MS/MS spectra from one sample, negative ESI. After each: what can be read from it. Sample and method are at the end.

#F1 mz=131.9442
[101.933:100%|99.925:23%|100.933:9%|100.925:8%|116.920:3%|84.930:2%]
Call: Likely inorganic or metal-containing ion. Retention time: 8.2 min. CE 35.

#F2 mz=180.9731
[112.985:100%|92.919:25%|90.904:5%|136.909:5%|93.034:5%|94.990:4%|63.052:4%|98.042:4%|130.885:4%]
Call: Likely inorganic or metal-containing ion. The spectrum may be mixed. Retention time: 8.2 min. CE 35.

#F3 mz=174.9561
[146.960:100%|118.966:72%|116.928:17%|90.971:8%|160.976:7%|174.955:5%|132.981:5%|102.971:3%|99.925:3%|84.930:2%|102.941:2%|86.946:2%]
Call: Probably not a sample metabolite as such: calcium adduct ion, CaC3H3O6-. Retention time: 8.2 min. CE 35.

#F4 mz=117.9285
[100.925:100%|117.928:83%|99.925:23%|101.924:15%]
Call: Likely inorganic or metal-containing ion. A better scan would help confirm this. Retention time: 8.2 min. CE 35.

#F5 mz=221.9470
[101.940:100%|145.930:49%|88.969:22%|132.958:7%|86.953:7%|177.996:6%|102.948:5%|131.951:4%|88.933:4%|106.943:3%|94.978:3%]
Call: Likely inorganic or metal-containing ion. Retention time: 8.2 min. CE 35.

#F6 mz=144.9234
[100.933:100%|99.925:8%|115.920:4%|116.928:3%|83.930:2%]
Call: Likely inorganic or metal-containing ion. Retention time: 8.2 min. CE 35.

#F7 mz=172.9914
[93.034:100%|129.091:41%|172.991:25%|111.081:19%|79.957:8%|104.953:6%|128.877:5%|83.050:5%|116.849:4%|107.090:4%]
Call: [M-H]- of C6H6O4S, probably Phenylsulfate, O=S(=O)(O)Oc1ccccc1. The spectrum may be mixed. Retention time: 8.2 min. CE 35.
Candidates for C6H6O4S [M-H]-, with the chance of each: Phenylsulfate, O=S(=O)(O)Oc1ccccc1, p=0.85; other, p=0.15
Peak formulas, by exact mass: m/z 93.034 C6H5O- from *Oc1ccccc1; m/z 172.991 C6H5O4S- (precursor)

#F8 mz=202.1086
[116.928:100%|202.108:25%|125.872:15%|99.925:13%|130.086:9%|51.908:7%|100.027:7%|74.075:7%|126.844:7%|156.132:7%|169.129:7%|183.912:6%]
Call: Ion formula probably C9H16NO4-. A better scan would help confirm this. Some main peaks are unassigned, so the spectrum may be mixed. Retention time: 8.2 min. CE 35.

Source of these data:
Sample origin: Homo sapiens
MS platform: Thermo Fusion Tribrid Orbitrap
Treatment: after FMT-AID
Material: colon biopsy
Clinical group: ulcerative colitis
Run details: sample source: Biopsy; chromatography: Reversed phase; ACQUITY UPLC CSH C18 (100 x 1 mm, 1.7 um); factor: Post-FMT
Dataset: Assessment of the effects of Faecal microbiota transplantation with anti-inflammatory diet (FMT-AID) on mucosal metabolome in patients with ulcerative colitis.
